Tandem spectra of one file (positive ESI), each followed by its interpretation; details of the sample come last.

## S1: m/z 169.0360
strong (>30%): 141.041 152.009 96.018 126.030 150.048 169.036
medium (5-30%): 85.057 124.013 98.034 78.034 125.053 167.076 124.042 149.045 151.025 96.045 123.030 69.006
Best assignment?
[M+H]+ of C5H4N4O3, probably Uric acid, O=c1[nH]c(=O)c2[nH]c(O)nc2[nH]1. Class: Imidazopyrimidines. Confidence 0.82. Retention time: 0.3 min.
Structure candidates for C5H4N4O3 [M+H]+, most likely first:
- Uric acid, O=c1[nH]c(=O)c2[nH]c(O)nc2[nH]1 0.82
- 2,4-dihydro-1H-pyrazolo[4,3-d]pyrimidine-3,5,7-trione, O=c1[nH]c(=O)c2[nH][nH]c(=O)c2[nH]1 0.04
- not listed 0.14
Peaks:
- 96.018 C3H2N3O+ loss of C2H3NO2
- 98.034 C3H4N3O+ loss of C2HNO2
- 123.030 C4H3N4O+ loss of CH2O2
- 126.030 C4H4N3O2+ loss of HNCO
- 141.041 C4H5N4O2+ loss of CO
- 151.025 C5H3N4O2+ loss of H2O
- 169.036 C5H5N4O3+ (precursor)

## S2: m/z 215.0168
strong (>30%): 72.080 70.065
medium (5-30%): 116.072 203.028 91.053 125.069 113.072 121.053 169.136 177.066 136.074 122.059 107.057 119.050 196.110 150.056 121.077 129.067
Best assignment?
Unassigned. Retention time: 0.3 min.

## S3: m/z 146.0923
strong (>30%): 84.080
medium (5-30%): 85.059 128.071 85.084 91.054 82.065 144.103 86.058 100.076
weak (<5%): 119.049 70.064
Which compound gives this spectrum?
Best ion formula, uncertain: C5H12N3O2+. This scan alone may not settle the call. Retention time: 0.3 min.

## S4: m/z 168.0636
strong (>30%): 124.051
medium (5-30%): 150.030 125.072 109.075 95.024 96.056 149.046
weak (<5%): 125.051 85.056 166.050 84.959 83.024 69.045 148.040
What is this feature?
Low-mass fragments fit 95.024 C4H3N2O+. Retention time: 0.4 min.

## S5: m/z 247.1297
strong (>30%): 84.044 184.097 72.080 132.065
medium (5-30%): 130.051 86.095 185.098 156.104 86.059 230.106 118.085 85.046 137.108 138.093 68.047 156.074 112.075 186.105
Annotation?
C10H19N2O5+; most likely C10H18N2O5 as [M+H]+. No structure assigned. This scan alone may not settle the call. Confidence 0.75. Retention time: 0.5 min.
Peaks:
- 72.080 C4H10N+ loss of C6H9NO5
- 84.044 C4H6NO+ loss of C6H13NO4
- 132.065 C5H10NO3+ loss of C5H9NO2
- 137.108 C8H13N2+ loss of C2H6O5
- 184.097 C9H14NO3+ loss of CH5NO2

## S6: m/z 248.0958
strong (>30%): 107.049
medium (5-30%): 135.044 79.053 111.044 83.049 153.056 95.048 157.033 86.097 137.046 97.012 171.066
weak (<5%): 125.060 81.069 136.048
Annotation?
Best ion formula, uncertain: C10H18NO4S+. Confidence 0.77. Retention time: 0.8 min.
Peaks:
- 81.069 C6H9+ loss of C4H9NO4S
- 83.049 C5H7O+ loss of C5H11NO3S
- 95.048 C6H7O+ loss of C4H11NO3S
- 107.049 C7H7O+ loss of C3H11NO3S
- 111.044 C6H7O2+ loss of C4H11NO2S
- 125.060 C7H9O2+ loss of C3H9NO2S
- 135.044 C8H7O2+ loss of C2H11NO2S
- 171.066 C8H11O4+ loss of C2H7NS

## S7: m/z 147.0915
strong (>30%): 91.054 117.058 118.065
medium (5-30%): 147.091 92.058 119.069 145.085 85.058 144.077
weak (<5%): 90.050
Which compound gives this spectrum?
C9H11N2+; most likely C9H10N2 as [M+H]+. No structure assigned. Confidence 0.87. Retention time: 1.0 min.
Peaks:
- 91.054 C7H7+ loss of C2H4N2
- 117.058 C8H7N+•
- 118.065 C8H8N+ loss of CH3N

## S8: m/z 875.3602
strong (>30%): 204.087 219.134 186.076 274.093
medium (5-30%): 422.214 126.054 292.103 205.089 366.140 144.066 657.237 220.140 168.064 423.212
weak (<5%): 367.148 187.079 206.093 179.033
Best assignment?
Best ion formula, uncertain: C34H59N4O22+. Confidence 0.58. Retention time: 1.0 min.
Peaks:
- 126.054 C6H8NO2+
- 144.066 C6H10NO3+
- 186.076 C8H12NO4+
- 204.087 C8H14NO5+
- 219.134 C9H19N2O4+
- 274.093 C11H16NO7+
- 292.103 C11H18NO8+
- 366.140 C14H24NO10+
- 422.214 C17H32N3O9+
- 657.237 C25H41N2O18+

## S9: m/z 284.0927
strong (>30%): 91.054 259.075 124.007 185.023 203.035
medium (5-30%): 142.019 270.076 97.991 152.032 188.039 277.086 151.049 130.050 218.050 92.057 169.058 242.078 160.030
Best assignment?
Low-mass fragments fit 130.050 C5H8NO3+, 91.054 C7H7+. Possible markers: 91.054 (benzyl or tropylium). Retention time: 2.0 min.

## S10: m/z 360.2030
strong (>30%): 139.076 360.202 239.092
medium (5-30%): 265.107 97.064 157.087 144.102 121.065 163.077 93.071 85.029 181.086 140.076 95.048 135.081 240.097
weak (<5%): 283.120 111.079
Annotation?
C17H30NO7+; most likely C17H29NO7 as [M+H]+. No structure assigned. Class: Fatty Acyls. Confidence 0.90. Retention time: 2.6 min.
Peaks:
- 85.029 C4H5O2+
- 97.064 C6H9O+
- 121.065 C8H9O+
- 135.081 C9H11O+
- 139.076 C8H11O2+
- 144.102 C7H14NO2+
- 157.087 C8H13O3+
- 181.086 C10H13O3+ loss of C7H17NO4
- 265.107 C14H17O5+ loss of C3H13NO2
- 360.202 C17H30NO7+ (precursor)

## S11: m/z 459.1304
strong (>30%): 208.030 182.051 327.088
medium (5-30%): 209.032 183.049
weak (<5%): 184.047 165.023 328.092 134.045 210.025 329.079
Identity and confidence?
[M+H]+ of C16H22N6O8S, probably CSc1nc(NC(=O)NC(C(=O)O)C(C)O)c2ncn(C3OC(CO)C(O)C3O)c2n1. Class: Purine nucleosides. Confidence 0.74. Retention time: 2.8 min.
Structure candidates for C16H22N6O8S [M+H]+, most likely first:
- CSc1nc(NC(=O)NC(C(=O)O)C(C)O)c2ncn(C3OC(CO)C(O)C3O)c2n1 0.74
- not listed 0.26
Peaks:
- 183.049 C5H11O7+
- 184.047 C5H6N5O3+
- 208.030 C7H6N5OS+
- 327.088 C11H15N6O4S+ loss of C5H8O4

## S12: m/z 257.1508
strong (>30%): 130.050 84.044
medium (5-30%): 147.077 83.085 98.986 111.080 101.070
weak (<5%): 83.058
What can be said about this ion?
C12H21N2O4+; most likely C12H20N2O4 as [M+H]+. No structure assigned. Class: Carboxylic acids and derivatives. Confidence 0.71. Retention time: 3.1 min.
Structure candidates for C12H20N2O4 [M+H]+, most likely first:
- N(2)-[(2E)-3-methylhex-2-enoyl]-glutamine, CCCC(C)=CC(=O)NC(CCC(N)=O)C(=O)O 0.17
- 5-amino-2-(hept-2-enoylamino)-5-oxopentanoic acid, CCCCC=CC(=O)NC(CCC(N)=O)C(=O)O (in silico) 0.06
- not listed 0.77
Peaks:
- 83.085 C6H11+ loss of C6H10N2O4
- 84.044 C4H6NO+ loss of C8H15NO3
- 101.070 C4H9N2O+ loss of C8H12O3
- 111.080 C7H11O+ loss of C5H10N2O3
- 130.050 C5H8NO3+ loss of C7H13NO
- 147.077 C5H11N2O3+ loss of C7H10O

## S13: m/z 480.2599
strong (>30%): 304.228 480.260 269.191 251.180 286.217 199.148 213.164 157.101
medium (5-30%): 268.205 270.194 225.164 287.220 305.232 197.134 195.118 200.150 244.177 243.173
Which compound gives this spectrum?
C25H38NO8+; most likely C25H37NO8 as [M+H]+. No structure assigned. Confidence 0.89. Retention time: 3.1 min.
Peaks:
- 157.101 C12H13+
- 195.118 C15H15+
- 199.148 C15H19+
- 213.164 C16H21+
- 225.164 C17H21+
- 251.180 C19H23+
- 268.205 C19H26N+
- 269.191 C19H25O+
- 286.217 C19H28NO+ loss of C6H10O7
- 304.228 C19H30NO2+ loss of C6H8O6
- 480.260 C25H38NO8+ (precursor)

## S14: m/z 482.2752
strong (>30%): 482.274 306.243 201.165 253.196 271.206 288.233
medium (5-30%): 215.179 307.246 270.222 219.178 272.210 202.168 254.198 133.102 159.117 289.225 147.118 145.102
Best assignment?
C25H40NO8+; most likely C25H39NO8 as [M+H]+. No structure assigned. Class: Steroids and steroid derivatives. Confidence 0.87. Retention time: 3.3 min.
Peaks:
- 133.102 C10H13+
- 145.102 C11H13+
- 147.118 C11H15+
- 159.117 C12H15+
- 201.165 C15H21+
- 215.179 C16H23+
- 253.196 C19H25+
- 270.222 C19H28N+
- 271.206 C19H27O+
- 288.233 C19H30NO+ loss of C6H10O7
- 306.243 C19H32NO2+ loss of C6H8O6
- 482.274 C25H40NO8+ (precursor)

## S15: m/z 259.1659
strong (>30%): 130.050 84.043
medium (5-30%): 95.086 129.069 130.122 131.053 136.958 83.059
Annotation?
[M+H]+ of C12H22N2O4; a weak lead is 4-methylhexanoylglutamine, CCC(C)CCC(=O)NC(CCC(N)=O)C(=O)O or something close to it. Class: Carboxylic acids and derivatives. Confidence 0.52. Retention time: 3.3 min.
Structure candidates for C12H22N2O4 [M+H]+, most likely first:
- Gln-C7:0, CCCCCCC(=O)NC(CCC(N)=O)C(=O)O 0.30
- 4-methylhexanoylglutamine, CCC(C)CCC(=O)NC(CCC(N)=O)C(=O)O 0.14
- CC(C)CCCC(=O)NC(CCC(N)=O)C(=O)O (in silico) 0.04
- not listed 0.52
Peaks:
- 83.059 C4H7N2+ loss of C8H16O4
- 95.086 C7H11+ loss of C5H12N2O4
- 130.050 C5H8NO3+ loss of C7H15NO
- 130.122 C7H16NO+ loss of C5H7NO3

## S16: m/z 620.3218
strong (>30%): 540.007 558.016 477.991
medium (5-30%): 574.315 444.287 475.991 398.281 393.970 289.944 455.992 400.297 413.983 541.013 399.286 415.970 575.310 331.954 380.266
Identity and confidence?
Neutral losses: CH2O2 to 574.315, C6H8O6 to 444.287. Retention time: 3.4 min.

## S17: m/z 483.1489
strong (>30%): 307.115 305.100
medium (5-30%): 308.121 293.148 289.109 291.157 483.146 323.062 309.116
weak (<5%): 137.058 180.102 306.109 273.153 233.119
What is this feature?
Best ion formula, uncertain: C20H28NaO12+. Confidence 0.70. Retention time: 3.5 min.
Peaks:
- 137.058 C6H10NaO2+
- 307.115 C14H20NaO6+ loss of C6H8O6
- 323.062 C11H15O11+ loss of C9H13NaO
- 483.146 C20H28NaO12+ (precursor)

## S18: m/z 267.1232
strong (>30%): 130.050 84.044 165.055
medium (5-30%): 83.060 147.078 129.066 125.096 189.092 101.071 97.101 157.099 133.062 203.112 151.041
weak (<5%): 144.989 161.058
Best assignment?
The ion is C14H19O5+. Another ion of the same compound would help confirm this. Much of the strong signal is not assigned to this ion. Retention time: 3.5 min.

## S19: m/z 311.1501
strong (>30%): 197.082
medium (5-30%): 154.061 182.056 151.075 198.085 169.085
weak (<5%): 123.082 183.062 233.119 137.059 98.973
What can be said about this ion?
C16H23O6+; most likely C16H22O6 as [M+H]+. No structure assigned. Confidence 0.77. Retention time: 3.6 min.
Structure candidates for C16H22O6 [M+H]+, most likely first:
- COC1=C(OC)C(=O)C(CCC(C)CCC(=O)O)=C(C)C1=O 0.23
- COc1c(O)c(C)c2c(c1OC)OC(C)(CCC(=O)O)CC2 0.14
- not listed 0.63
Peaks:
- 151.075 C9H11O2+ loss of C7H12O4
- 169.085 C9H13O3+ loss of C7H10O3
- 197.082 C10H13O4+ loss of C6H10O2

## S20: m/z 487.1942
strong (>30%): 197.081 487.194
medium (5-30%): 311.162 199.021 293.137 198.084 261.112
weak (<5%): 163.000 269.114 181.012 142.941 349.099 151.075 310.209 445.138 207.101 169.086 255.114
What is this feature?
[M+Na]+ of C24H32O9; a weak lead is 16-Glucuronide-estriol, CC12CCC3c4ccc(O)cc4CCC3C1CC(OC1OC(C(=O)O)C(O)C(O)C1O)C2O or something close to it. Confidence 0.59. Retention time: 3.6 min.
Structure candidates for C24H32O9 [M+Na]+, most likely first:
- 16-Glucuronide-estriol, CC12CCC3c4ccc(O)cc4CCC3C1CC(OC1OC(C(=O)O)C(O)C(O)C1O)C2O 0.59
- not listed 0.41
Peaks:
- 163.000 C6H4NaO4+
- 197.081 C10H13O4+
- 199.021 C6H8NaO6+
- 261.112 C15H17O4+
- 269.114 C15H18NaO3+
- 311.162 C18H24NaO3+ loss of C6H8O6
- 487.194 C24H32NaO9+ (precursor)

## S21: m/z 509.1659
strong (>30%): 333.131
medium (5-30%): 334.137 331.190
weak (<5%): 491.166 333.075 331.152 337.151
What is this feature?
Best ion formula, uncertain: C22H30NaO12+. Confidence 0.67. Retention time: 3.6 min.
Peaks:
- 333.131 C16H22NaO6+ loss of C6H8O6

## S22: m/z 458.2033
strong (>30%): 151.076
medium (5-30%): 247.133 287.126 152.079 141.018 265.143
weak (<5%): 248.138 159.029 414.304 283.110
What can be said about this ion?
Best ion formula, uncertain: C21H32NO10+. This scan alone may not settle the call. Retention time: 3.8 min.

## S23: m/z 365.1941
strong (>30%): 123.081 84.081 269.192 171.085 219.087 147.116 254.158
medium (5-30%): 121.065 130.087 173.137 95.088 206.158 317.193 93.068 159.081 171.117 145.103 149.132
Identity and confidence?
Best ion formula, uncertain: C16H33N2O3S2+. Confidence 0.58. Retention time: 3.8 min.
Structure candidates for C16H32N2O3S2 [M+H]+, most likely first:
- CSCCC(CCCCC(=O)NCCCCC(N)C(=O)O)SC (in silico) 0.12
- not listed 0.88
Peaks:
- 84.081 C5H10N+
- 121.065 C8H9O+
- 123.081 C8H11O+
- 130.087 C6H12NO2+
- 149.132 C11H17+
- 159.081 C11H11O+
- 171.085 C9H15OS+ loss of C7H18N2O2S
- 171.117 C13H15+ loss of C3H18N2O3S2
- 206.158 C10H24NOS+ loss of C6H9NO2S
- 219.087 C10H19OS2+ loss of C6H14N2O2
- 254.158 C14H24NOS+ loss of C2H9NO2S
- 269.192 C16H29OS+ loss of H4N2O2S

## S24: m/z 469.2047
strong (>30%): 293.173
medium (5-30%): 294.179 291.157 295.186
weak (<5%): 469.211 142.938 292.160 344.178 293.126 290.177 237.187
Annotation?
Best ion formula, uncertain: C21H34NaO10+. Confidence 0.67. Retention time: 3.9 min.
Peaks:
- 291.157 C15H24NaO4+ loss of C6H10O6
- 293.173 C15H26NaO4+ loss of C6H8O6

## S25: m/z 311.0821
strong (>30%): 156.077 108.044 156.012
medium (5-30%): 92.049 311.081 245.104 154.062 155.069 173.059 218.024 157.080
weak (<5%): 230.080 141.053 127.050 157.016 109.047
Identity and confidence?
[M+H]+ of C12H14N4O4S, probably Sulfadimethoxine, COc1cc(NS(=O)(=O)c2ccc(N)cc2)nc(OC)n1. Class: Benzene and substituted derivatives. Confidence 0.79. Retention time: 3.9 min.
Structure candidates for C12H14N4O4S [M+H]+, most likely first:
- Sulfadimethoxine, COc1cc(NS(=O)(=O)c2ccc(N)cc2)nc(OC)n1 0.79
- sulphamoprine, COc1cc(OC)nc(NS(=O)(=O)c2ccc(N)cc2)n1 0.09
- Sulfadoxine, COc1ncnc(NS(=O)(=O)c2ccc(N)cc2)c1OC 0.05
- not listed 0.07
Peaks:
- 92.049 C6H6N+
- 108.044 C6H6NO+
- 154.062 C6H8N3O2+ loss of C6H7NO2S
- 156.012 C6H6NO2S+ loss of C6H9N3O2
- 156.077 C6H10N3O2+ loss of C6H5NO2S
- 218.024 C6H8N3O4S+ loss of C6H7N
- 245.104 C12H13N4O2+ loss of H2O2S
- 311.081 C12H15N4O4S+ (precursor)

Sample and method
Organism or sample type: Homo sapiens
MS platform: maXis
Study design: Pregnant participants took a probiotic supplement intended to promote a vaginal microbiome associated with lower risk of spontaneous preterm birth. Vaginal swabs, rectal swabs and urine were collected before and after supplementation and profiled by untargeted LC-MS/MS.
Sample metadata: treatment: after probiotic supplement; material: urine; clinical group: pregnant; method: C18 RP-UHPLC, positive, Bruker maXis Impact
Study: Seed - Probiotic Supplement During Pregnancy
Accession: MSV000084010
